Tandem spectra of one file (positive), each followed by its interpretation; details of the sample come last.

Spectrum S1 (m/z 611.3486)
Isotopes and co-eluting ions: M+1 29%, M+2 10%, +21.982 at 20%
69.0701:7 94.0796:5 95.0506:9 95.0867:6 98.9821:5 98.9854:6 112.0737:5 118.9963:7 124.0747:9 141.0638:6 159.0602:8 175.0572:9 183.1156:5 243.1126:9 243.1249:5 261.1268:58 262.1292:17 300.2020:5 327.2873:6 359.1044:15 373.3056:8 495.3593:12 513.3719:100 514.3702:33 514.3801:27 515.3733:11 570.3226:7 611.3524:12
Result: Precursor loses H3PO4 to 513.3719. No confident formula. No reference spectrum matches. RT = 797 s CE 15.

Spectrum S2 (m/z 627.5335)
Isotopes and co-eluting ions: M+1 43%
81.0706:6[C6H9+] 91.0546:6[C7H7+] 107.0863:2[C8H11+] 109.1010:4[C8H13+] 119.0852:5[C9H11+] 131.0847:4[C10H11+] 133.1012:7[C10H13+] 147.1186:3 151.1490:2[C11H19+] 175.1496:3 185.1350:2 203.1780:3[C15H23+] 203.1833:3 243.2146:2 269.2275:2[C20H29+] 341.3044:48[C21H41O3+] 342.3080:22 627.5334:100[C41H71O4+ (precursor)]
Result: Best ion formula, uncertain: C41H71O4+. RT = 803 s CE 15.

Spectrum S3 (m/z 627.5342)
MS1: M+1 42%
70.0361:3 81.0704:6[C6H9+] 91.0554:6[C7H7+] 105.0709:4[C8H9+] 109.1011:5[C8H13+] 119.0875:5 129.0702:6[C10H9+] 130.0787:3 131.0849:7[C10H11+] 145.1039:3 160.8498:3 185.1323:4[C14H17+] 189.1621:3[C14H21+] 207.0201:3 269.2265:3[C20H29+] 287.1767:2[C22H23+] 341.3048:56[C21H41O3+] 342.3113:12 363.7883:3 395.3190:4 608.6621:4 627.5355:100[C41H71O4+ (precursor)]
Result: Best ion formula, uncertain: C41H71O4+. This scan alone may not settle the call. Confidence 0.72. RT = 804 s CE 15.

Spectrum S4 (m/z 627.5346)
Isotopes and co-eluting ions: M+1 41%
91.0556:5[C7H7+] 95.0867:2[C7H11+] 105.0713:4[C8H9+] 109.1003:2[C8H13+] 117.0716:3 119.0867:3[C9H11+] 129.0707:2[C10H9+] 131.0810:2 131.0853:2[C10H11+] 133.1017:4[C10H13+] 135.1157:3[C10H15+] 145.1015:4[C11H13+] 157.0975:3 157.1033:4 161.1346:4 199.1478:3[C15H19+] 203.1799:6[C15H23+] 264.2711:2 269.2283:5[C20H29+] 325.3090:2[C21H41O2+] 337.2827:2 341.3056:42[C21H41O3+] 342.3030:3 342.3109:8 343.2691:5 395.3137:2[C24H43O4+] 480.8375:2 627.5341:100[C41H71O4+ (precursor)]
Result: Best ion formula, uncertain: C41H71O4+. RT = 799 s CE 15.

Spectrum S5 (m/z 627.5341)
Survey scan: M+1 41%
81.0701:2[C6H9+] 91.0542:3[C7H7+] 93.0724:2 95.0855:6[C7H11+] 103.0763:2[C5H11O2+] 131.0853:4[C10H11+] 135.1183:3 171.1159:2[C13H15+] 173.1311:2[C13H17+] 203.1786:4[C15H23+] 204.1815:4 218.1191:2 221.1216:2 264.2692:3 269.2285:2[C20H29+] 293.2165:2 319.1494:2 339.2891:3[C21H39O3+] 341.3042:37[C21H41O3+] 342.3073:13 409.0809:2 448.0497:2 487.4658:2[C30H63O4+] 489.9605:2 580.6160:2 598.0748:2 612.0552:2 627.5342:100[C41H71O4+ (precursor)]
Result: Best ion formula, uncertain: C41H71O4+. This scan alone may not settle the call. Confidence 0.72. RT = 807 s CE 15.

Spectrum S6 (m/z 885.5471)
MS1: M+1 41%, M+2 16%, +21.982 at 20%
91.0538:8[C7H7+] 117.0718:7 131.0856:9[C10H11+] 159.1184:12 161.1323:9[C12H17+] 207.1425:7 225.1666:7 243.2151:20 267.2094:28 285.2189:36[C20H29O+] 287.2360:9[C20H31O+] 341.2492:36[C23H33O2+] 341.2975:11 341.3061:37[C21H41O3+] 342.2539:12 342.3083:19 359.2592:8[C23H35O3+] 477.2464:10 551.7715:8 585.3243:7 625.5185:100 626.5187:72 627.5256:24 627.5372:26[C41H71O4+] 628.5282:7 628.5417:18 885.5422:48[C47H82O13P+ (precursor)] 885.5597:30
Result: C47H82O13P+; most likely C47H81O13P as [M+H]+. No structure assigned. Class: Glycerophospholipids. Confidence 0.84. RT = 802 s CE 15.

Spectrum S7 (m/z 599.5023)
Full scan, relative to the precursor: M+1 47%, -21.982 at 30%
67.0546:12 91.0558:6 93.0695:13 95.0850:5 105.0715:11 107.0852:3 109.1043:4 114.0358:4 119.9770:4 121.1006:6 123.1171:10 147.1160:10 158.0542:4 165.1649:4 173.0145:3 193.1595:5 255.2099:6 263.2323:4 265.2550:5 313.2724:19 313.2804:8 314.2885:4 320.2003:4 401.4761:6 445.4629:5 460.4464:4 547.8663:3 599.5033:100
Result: Best ion formula, uncertain: C39H67O4+. This scan alone may not settle the call. RT = 804 s CE 15.

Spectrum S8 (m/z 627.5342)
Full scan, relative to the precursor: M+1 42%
91.0553:2[C7H7+] 93.0684:2[C7H9+] 95.0860:2[C7H11+] 105.0699:4[C8H9+] 107.0863:4[C8H11+] 119.0868:5[C9H11+] 171.1196:3 174.1365:2 264.2726:4 267.2678:2[C18H35O+] 287.2363:6[C20H31O+] 341.3046:49[C21H41O3+] 342.3068:8 396.3188:2 627.5342:100[C41H71O4+ (precursor)]
Result: Best ion formula, uncertain: C41H71O4+. Confidence 0.64. RT = 805 s CE 15.

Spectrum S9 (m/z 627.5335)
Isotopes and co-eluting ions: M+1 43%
67.0541:3[C5H7+] 77.0401:5[C6H5+] 91.0542:7[C7H7+] 95.0509:3 104.0902:3 105.0716:3 109.1009:3[C8H13+] 119.0874:7 131.0873:5 143.0857:4[C11H11+] 166.8404:3 169.1009:4[C13H13+] 187.1482:3[C14H19+] 203.1800:5[C15H23+] 259.2028:3[C18H27O+] 266.9806:3 269.2265:3[C20H29+] 341.3046:60[C21H41O3+] 342.3084:15 343.3115:4 395.3169:5[C24H43O4+] 522.1662:3 541.6226:4 542.0825:3 571.5341:5 573.9882:3 614.4045:5 627.5338:100[C41H71O4+ (precursor)]
Result: Best ion formula, uncertain: C41H71O4+. This scan alone may not settle the call. Confidence 0.72. RT = 802 s CE 15.

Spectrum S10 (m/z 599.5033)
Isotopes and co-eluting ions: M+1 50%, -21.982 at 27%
57.0707:6[C4H9+] 72.0894:3 82.0739:3 93.0703:6[C7H9+] 95.0853:7[C7H11+] 107.0869:4[C8H11+] 109.1016:4[C8H13+] 119.0858:6[C9H11+] 124.0738:2 128.1091:3 133.0871:4 133.1039:4 147.1133:3 161.1339:5 192.0390:3 203.1809:3[C15H23+] 263.2369:4[C18H31O+] 266.2843:3 313.2729:20[C19H37O3+] 314.2783:9 317.2432:3[C21H33O2+] 341.3050:5[C21H41O3+] 356.3240:3 447.7826:3 541.4036:4 576.6370:7 597.3281:8 599.5032:100[C39H67O4+ (precursor)]
Result: Best ion formula, uncertain: C39H67O4+. This scan alone may not settle the call. Confidence 0.72. RT = 803 s CE 15.

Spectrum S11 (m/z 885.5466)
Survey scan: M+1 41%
91.0540:11[C7H7+] 145.0999:5[C11H13+] 157.1013:4[C12H13+] 183.1158:5 189.1674:5 211.1526:10 243.2054:7 267.2092:10 285.2194:23[C20H29O+] 305.1762:6[C18H25O4+] 341.2432:15 341.2517:7 341.3040:38[C21H41O3+] 341.8822:4 342.3080:20 369.2839:4 395.3179:8[C24H43O4+] 449.2905:5 602.1956:6 625.5185:100 625.5306:30 626.5201:68 627.5297:38 627.5535:7 628.5389:7 843.5973:9 867.6953:6 885.5440:45[C47H82O13P+ (precursor)]
Result: C47H82O13P+; most likely C47H81O13P as [M+H]+. No structure assigned. Confidence 0.74. RT = 801 s CE 15.

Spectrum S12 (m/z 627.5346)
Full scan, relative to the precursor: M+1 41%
79.0558:6[C6H7+] 91.0555:4[C7H7+] 95.0857:4[C7H11+] 109.1025:3[C8H13+] 117.0706:4[C9H9+] 119.0856:4[C9H11+] 131.0856:4[C10H11+] 148.1221:3 159.1166:4[C12H15+] 201.1639:3[C15H21+] 203.1795:3[C15H23+] 226.8568:3 339.2833:3 341.3065:65[C21H41O3+] 342.3070:13 342.3145:3 345.2325:3 438.0706:3 555.4155:3 627.5348:100[C41H71O4+ (precursor)]
Result: Best ion formula, uncertain: C41H71O4+. This scan alone may not settle the call. Confidence 0.72. RT = 798 s CE 15.

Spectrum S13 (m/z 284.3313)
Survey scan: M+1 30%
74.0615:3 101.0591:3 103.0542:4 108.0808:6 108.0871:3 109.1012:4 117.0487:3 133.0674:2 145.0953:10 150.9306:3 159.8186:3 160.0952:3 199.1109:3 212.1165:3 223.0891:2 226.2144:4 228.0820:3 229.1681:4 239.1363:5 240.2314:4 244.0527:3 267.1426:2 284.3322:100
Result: No confident formula. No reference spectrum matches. RT = 805 s CE 15.

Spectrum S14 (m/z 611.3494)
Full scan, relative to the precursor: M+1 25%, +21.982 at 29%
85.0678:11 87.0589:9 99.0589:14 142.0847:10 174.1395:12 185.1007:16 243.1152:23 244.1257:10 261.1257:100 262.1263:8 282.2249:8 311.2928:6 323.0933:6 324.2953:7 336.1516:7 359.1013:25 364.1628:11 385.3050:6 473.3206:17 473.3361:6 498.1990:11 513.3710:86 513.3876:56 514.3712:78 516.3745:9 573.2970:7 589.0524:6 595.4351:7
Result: Precursor loses H3PO4 to 513.3710. No confident formula. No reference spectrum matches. RT = 799 s CE 15.

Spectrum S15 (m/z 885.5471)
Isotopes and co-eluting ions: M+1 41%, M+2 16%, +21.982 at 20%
81.0700:8[C6H9+] 93.0690:9[C7H9+] 145.1013:12[C11H13+] 173.1312:8[C13H17+] 217.1952:9[C16H25+] 243.2080:12[C18H27+] 243.2139:11 265.0078:11[C8H10O8P+] 267.7761:8 271.1679:10 285.2237:36 286.2246:9 335.2147:7 341.2440:9 341.3041:67[C21H41O3+] 342.3107:25 370.0595:7 395.3125:9[C24H43O4+] 396.2433:7 465.3244:8 577.5214:16[C37H69O4+] 625.5171:100 626.5239:62 627.5341:60[C41H71O4+] 628.4566:9 628.5406:23 885.5429:56[C47H82O13P+ (precursor)] 885.5590:28
Result: C47H82O13P+; most likely C47H81O13P as [M+H]+. No structure assigned. Class: Glycerophospholipids. Confidence 0.82. RT = 803 s CE 15.

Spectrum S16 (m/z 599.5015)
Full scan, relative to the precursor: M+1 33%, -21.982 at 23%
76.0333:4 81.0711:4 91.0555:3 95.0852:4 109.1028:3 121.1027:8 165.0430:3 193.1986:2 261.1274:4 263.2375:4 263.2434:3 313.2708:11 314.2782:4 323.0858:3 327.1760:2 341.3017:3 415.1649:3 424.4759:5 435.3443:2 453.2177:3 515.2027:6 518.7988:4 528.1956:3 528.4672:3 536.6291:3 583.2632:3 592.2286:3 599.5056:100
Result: Best ion formula, uncertain: C39H67O4+. This scan alone may not settle the call. RT = 807 s CE 15.

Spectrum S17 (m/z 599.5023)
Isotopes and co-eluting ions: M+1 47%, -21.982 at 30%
67.0547:25[C5H7+] 81.0698:11[C6H9+] 83.0853:9[C6H11+] 91.0546:18[C7H7+] 93.0700:8[C7H9+] 109.1010:22[C8H13+] 123.1197:10 133.1012:25[C10H13+] 135.1199:7 147.1152:9[C11H15+] 147.1199:16 161.1328:7[C12H17+] 163.1469:8[C12H19+] 186.1402:12 203.1446:13[C14H19O+] 204.1799:10 261.2224:8[C18H29O+] 264.2680:14 283.2632:10[C18H35O2+] 313.2755:42[C19H37O3+] 314.2763:17 315.2786:6 317.2517:10 359.1375:12 472.1893:7 525.3577:7 582.3194:10 599.4985:100[C39H67O4+ (precursor)]
Result: Best ion formula, uncertain: C39H67O4+. This scan alone may not settle the call. Confidence 0.72. RT = 805 s CE 15.

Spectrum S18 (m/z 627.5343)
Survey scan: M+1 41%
91.0554:3[C7H7+] 95.0874:2 117.0695:3[C9H9+] 119.0874:3 145.1036:2 157.1003:2[C12H13+] 159.1178:2[C12H15+] 241.1977:3 269.2270:3[C20H29+] 341.3043:48[C21H41O3+] 342.3091:10 396.3220:4 627.5346:100[C41H71O4+ (precursor)]
Result: Best ion formula, uncertain: C41H71O4+. RT = 801 s CE 15.

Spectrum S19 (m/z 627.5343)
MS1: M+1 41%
77.0414:2 81.0740:2 91.0538:5[C7H7+] 95.0855:5[C7H11+] 105.0712:4[C8H9+] 109.1019:3[C8H13+] 111.0814:3[C7H11O+] 117.0703:5[C9H9+] 123.1161:3[C9H15+] 129.0692:4[C10H9+] 131.0856:3[C10H11+] 133.1022:3[C10H13+] 137.1327:2[C10H17+] 145.0999:4[C11H13+] 161.1323:3[C12H17+] 171.1171:3[C13H15+] 264.2693:4 293.2142:2 341.3062:46[C21H41O3+] 342.3104:17 421.3539:2 474.4175:4 485.2191:2 580.8795:3 627.5328:100[C41H71O4+ (precursor)]
Result: Best ion formula, uncertain: C41H71O4+. This scan alone may not settle the call. Confidence 0.72. RT = 800 s CE 15.

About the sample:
MS platform: Waters SYNAPT G2-S
